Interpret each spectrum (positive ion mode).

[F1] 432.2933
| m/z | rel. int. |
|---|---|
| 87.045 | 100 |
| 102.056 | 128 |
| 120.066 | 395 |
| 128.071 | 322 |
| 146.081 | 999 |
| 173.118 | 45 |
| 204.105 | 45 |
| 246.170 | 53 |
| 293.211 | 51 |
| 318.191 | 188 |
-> Ion C22H42NO7+, likely [M+H]+ of C22H41NO7; structure open. A better scan would help confirm this. Estimated probability 0.85. Retention time: 5.7 min.
Annotated peaks: m/z 87.045 C4H7O2+ | m/z 102.056 C4H8NO2+ | m/z 120.066 C4H10NO3+ | m/z 128.071 C6H10NO2+ | m/z 146.081 C6H12NO3+ | m/z 173.118 C9H17O3+ | m/z 246.170 C12H24NO4+ | m/z 318.191 C15H28NO6+

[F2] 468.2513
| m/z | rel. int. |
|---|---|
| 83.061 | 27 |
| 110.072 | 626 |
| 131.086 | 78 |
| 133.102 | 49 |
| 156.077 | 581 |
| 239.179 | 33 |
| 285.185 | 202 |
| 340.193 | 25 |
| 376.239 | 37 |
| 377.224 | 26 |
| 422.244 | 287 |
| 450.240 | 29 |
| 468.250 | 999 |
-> Ion C26H34N3O5+, likely [M+H]+ of C26H33N3O5; structure open. Estimated probability 0.73. Retention time: 5.7 min.
Annotated peaks: m/z 83.061 C4H7N2+ | m/z 110.072 C5H8N3+ | m/z 131.086 C10H11+ | m/z 133.102 C10H13+ | m/z 156.077 C6H10N3O2+ | m/z 239.179 C18H23+ | m/z 285.185 C19H25O2+ | m/z 340.193 C21H26NO3+ | m/z 376.239 C24H30N3O+ (C2H4O4 lost) | m/z 377.224 C24H29N2O2+ (C2H5NO3 lost) | m/z 422.244 C25H32N3O3+ (CH2O2 lost) | m/z 450.240 C26H32N3O4+ (H2O lost) | m/z 468.250 C26H34N3O5+ (precursor)

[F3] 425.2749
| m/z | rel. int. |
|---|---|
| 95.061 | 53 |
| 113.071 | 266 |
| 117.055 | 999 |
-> Ion C20H41O9+, likely [M+H]+ of C20H40O9; structure open. Estimated probability 0.71. Retention time: 5.7 min.
Annotated peaks: m/z 117.055 C5H9O3+

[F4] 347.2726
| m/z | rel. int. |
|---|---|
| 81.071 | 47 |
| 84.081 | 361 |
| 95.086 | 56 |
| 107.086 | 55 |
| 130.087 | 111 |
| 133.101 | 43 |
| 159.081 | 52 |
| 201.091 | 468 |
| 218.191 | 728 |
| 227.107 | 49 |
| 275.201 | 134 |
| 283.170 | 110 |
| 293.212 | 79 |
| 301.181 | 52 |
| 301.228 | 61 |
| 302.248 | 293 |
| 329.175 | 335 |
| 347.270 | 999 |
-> Ion formula probably C21H35N2O2+. Estimated probability 0.72. Retention time: 5.7 min.
Annotated peaks: m/z 81.071 C6H9+ | m/z 84.081 C5H10N+ | m/z 95.086 C7H11+ | m/z 107.086 C8H11+ | m/z 130.087 C6H12NO2+ | m/z 133.101 C10H13+ | m/z 159.081 C11H11O+ | m/z 218.191 C15H24N+ | m/z 275.201 C18H27O2+ (C3H8N2 lost) | m/z 301.228 C19H29N2O+ (C2H6O lost) | m/z 302.248 C20H32NO+ (CH3NO lost) | m/z 347.270 C21H35N2O2+ (precursor)

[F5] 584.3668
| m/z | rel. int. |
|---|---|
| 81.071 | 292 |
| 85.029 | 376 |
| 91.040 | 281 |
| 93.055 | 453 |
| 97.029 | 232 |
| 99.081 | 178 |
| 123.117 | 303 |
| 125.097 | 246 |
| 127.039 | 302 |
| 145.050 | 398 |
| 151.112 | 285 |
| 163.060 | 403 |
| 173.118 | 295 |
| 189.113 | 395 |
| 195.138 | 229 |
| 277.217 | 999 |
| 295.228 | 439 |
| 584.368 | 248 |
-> Ion C27H54NO12+, likely [M+NH4]+ of C27H50O12; structure open. Estimated probability 0.74. Retention time: 5.8 min.
Annotated peaks: m/z 81.071 C6H9+ | m/z 85.029 C4H5O2+ | m/z 91.040 C3H7O3+ | m/z 93.055 C3H9O3+ | m/z 97.029 C5H5O2+ | m/z 99.081 C6H11O+ | m/z 123.117 C9H15+ | m/z 125.097 C8H13O+ | m/z 127.039 C6H7O3+ | m/z 145.050 C6H9O4+ | m/z 151.112 C10H15O+ | m/z 163.060 C6H11O5+ | m/z 173.118 C9H17O3+ | m/z 189.113 C9H17O4+ | m/z 195.138 C12H19O2+ | m/z 277.217 C18H29O2+ | m/z 295.228 C18H31O3+ | m/z 584.368 C27H54NO12+ (precursor)

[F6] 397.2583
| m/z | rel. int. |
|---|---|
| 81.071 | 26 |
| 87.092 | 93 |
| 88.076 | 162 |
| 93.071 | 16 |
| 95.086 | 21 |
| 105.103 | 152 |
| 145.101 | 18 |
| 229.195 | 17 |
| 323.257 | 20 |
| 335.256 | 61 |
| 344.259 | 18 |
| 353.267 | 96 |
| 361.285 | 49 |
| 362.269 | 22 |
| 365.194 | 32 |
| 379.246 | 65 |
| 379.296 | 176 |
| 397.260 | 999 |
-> By mass alone: 145.101 C11H13+, 105.103 C4H13N2O+, 95.086 C7H11+, 93.071 C7H9+, 88.076 C4H10NO+, 87.092 C4H11N2+, 81.071 C6H9+. Retention time: 5.8 min.

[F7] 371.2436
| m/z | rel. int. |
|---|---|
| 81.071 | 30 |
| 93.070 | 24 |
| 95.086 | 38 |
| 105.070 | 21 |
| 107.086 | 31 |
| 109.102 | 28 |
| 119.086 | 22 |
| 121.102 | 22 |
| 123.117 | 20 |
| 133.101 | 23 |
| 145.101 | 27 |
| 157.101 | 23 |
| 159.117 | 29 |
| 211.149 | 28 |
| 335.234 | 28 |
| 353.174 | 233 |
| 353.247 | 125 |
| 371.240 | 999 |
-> By mass alone: 159.117 C12H15+, 157.101 C12H13+, 145.101 C11H13+, 133.101 C10H13+, 123.117 C9H15+, 121.102 C9H13+, 119.086 C9H11+, 109.102 C8H13+, 107.086 C8H11+, 105.070 C8H9+, 95.086 C7H11+, 93.070 C7H9+, 81.071 C6H9+. Retention time: 5.8 min.

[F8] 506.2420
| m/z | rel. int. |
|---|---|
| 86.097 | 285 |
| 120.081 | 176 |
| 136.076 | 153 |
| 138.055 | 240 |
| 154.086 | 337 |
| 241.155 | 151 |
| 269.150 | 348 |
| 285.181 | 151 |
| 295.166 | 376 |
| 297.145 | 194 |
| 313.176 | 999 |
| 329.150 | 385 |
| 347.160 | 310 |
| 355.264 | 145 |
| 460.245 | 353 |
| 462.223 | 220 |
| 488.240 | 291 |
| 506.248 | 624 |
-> By mass alone: 120.081 C8H10N+, 86.097 C5H12N+. Retention time: 5.8 min.

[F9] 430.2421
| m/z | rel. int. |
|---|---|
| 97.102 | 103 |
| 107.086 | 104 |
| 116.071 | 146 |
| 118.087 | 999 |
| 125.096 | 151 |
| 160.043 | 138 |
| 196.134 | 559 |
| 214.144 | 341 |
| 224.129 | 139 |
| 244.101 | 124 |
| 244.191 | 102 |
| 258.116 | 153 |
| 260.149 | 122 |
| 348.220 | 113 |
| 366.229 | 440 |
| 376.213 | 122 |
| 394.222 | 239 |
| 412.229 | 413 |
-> Ion C21H36NO8+, likely [M+H]+ of C21H35NO8; structure open. Estimated probability 0.80. Retention time: 5.8 min.
Annotated peaks: m/z 97.102 C7H13+ | m/z 107.086 C8H11+ | m/z 116.071 C5H10NO2+ | m/z 118.087 C5H12NO2+ | m/z 125.096 C8H13O+ | m/z 196.134 C11H18NO2+ | m/z 214.144 C11H20NO3+ | m/z 224.129 C12H18NO3+ | m/z 244.191 C13H26NO3+ | m/z 260.149 C12H22NO5+ | m/z 366.229 C20H32NO5+ (CH2O2 + H2O lost) | m/z 376.213 C21H30NO5+ (3 H2O lost) | m/z 394.222 C21H32NO6+ (2 H2O lost)

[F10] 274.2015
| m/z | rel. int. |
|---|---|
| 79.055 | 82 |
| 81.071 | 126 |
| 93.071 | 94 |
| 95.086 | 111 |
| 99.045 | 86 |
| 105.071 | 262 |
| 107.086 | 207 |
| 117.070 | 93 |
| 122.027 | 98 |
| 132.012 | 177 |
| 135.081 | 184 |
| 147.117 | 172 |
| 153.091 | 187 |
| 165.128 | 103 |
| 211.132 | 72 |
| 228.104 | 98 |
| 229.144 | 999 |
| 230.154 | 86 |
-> Ion formula probably C14H28NO4+. A better scan would help confirm this. Estimated probability 0.79. Retention time: 5.8 min.
Annotated peaks: m/z 79.055 C6H7+ | m/z 81.071 C6H9+ | m/z 93.071 C7H9+ | m/z 95.086 C7H11+ | m/z 99.045 C5H7O2+ | m/z 105.071 C8H9+ | m/z 107.086 C8H11+ | m/z 117.070 C9H9+ | m/z 135.081 C9H11O+ | m/z 147.117 C11H15+ | m/z 165.128 C11H17O+ | m/z 229.144 C12H21O4+ (C2H7N lost)

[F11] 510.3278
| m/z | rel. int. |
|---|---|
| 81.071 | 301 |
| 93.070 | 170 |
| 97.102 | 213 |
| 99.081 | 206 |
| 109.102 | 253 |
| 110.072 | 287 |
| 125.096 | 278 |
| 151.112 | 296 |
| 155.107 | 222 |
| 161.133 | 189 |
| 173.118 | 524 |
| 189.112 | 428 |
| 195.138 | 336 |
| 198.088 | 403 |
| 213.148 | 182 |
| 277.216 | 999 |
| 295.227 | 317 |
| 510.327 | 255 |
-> Ion C24H48NO10+, likely [M+NH4]+ of C24H44O10; structure open. Estimated probability 0.87. Retention time: 5.8 min.
Annotated peaks: m/z 81.071 C6H9+ | m/z 93.070 C7H9+ | m/z 97.102 C7H13+ | m/z 99.081 C6H11O+ | m/z 109.102 C8H13+ | m/z 125.096 C8H13O+ | m/z 151.112 C10H15O+ | m/z 155.107 C9H15O2+ | m/z 161.133 C12H17+ | m/z 173.118 C9H17O3+ | m/z 189.112 C9H17O4+ | m/z 195.138 C12H19O2+ | m/z 213.148 C12H21O3+ | m/z 277.216 C18H29O2+ | m/z 510.327 C24H48NO10+ (precursor)

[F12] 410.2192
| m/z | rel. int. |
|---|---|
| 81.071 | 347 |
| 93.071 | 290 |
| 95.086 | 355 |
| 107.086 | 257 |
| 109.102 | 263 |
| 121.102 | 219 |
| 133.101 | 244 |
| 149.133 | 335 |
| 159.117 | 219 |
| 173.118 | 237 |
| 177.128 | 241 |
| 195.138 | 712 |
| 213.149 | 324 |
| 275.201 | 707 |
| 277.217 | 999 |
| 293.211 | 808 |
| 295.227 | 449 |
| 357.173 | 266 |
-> Candidate ion formulas, none certain: C21H32NO7+ 0.62. The first would be C21H31NO7 as [M+H]+. Under C21H32NO7+: assigned ions: 295.227 C18H31O3+, 293.211 C18H29O3+, 277.217 C18H29O2+, 275.201 C18H27O2+, 213.149 C12H21O3+, 195.138 C12H19O2+, 177.128 C12H17O+, 173.118 C9H17O3+, 159.117 C12H15+, 149.133 C11H17+, 133.101 C10H13+, 121.102 C9H13+, 109.102 C8H13+, 107.086 C8H11+, 95.086 C7H11+, 93.071 C7H9+, 81.071 C6H9+. Retention time: 5.9 min.

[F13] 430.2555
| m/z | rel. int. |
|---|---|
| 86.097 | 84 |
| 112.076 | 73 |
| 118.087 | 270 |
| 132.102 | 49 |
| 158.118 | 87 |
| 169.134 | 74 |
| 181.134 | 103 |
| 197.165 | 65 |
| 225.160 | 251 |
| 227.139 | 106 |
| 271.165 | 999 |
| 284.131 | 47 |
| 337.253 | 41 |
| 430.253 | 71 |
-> By mass alone: 118.087 C5H12NO2+, 112.076 C6H10NO+, 86.097 C5H12N+. Candidate ion formulas, none certain: C20H36N3O7+ 0.30. Retention time: 5.9 min.

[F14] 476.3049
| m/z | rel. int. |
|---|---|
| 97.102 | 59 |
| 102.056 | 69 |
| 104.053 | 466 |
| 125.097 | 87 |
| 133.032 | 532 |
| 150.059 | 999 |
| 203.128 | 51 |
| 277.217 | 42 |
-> Candidate ion formulas, none certain: C24H46NO6S+ 0.83. Under C24H46NO6S+: peaks explained: 277.217 C18H29O2+, 203.128 C10H19O4+, 150.059 C5H12NO2S+, 133.032 C5H9O2S+, 125.097 C8H13O+, 104.053 C4H10NS+, 102.056 C4H8NO2+, 97.102 C7H13+. Retention time: 5.9 min.

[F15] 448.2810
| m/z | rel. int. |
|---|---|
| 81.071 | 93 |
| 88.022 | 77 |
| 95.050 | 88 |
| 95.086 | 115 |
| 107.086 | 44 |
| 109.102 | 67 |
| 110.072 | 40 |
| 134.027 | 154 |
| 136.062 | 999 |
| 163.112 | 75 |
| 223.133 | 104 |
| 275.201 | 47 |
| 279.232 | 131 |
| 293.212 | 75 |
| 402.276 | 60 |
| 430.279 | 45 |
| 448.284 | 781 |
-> By mass alone: 109.102 C8H13+, 95.086 C7H11+, 95.050 C6H7O+, 81.071 C6H9+. Retention time: 5.9 min.

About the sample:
Organism or sample type: Mus musculus
MS platform: Q Exactive
Preparation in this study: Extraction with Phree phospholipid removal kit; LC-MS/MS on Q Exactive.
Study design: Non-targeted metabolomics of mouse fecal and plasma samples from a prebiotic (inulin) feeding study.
Sample metadata: treatment: inulin prebiotic; extract: Phree phospholipid removal kit; material: feces
Study: Plasma and Fecal Samples
Accession: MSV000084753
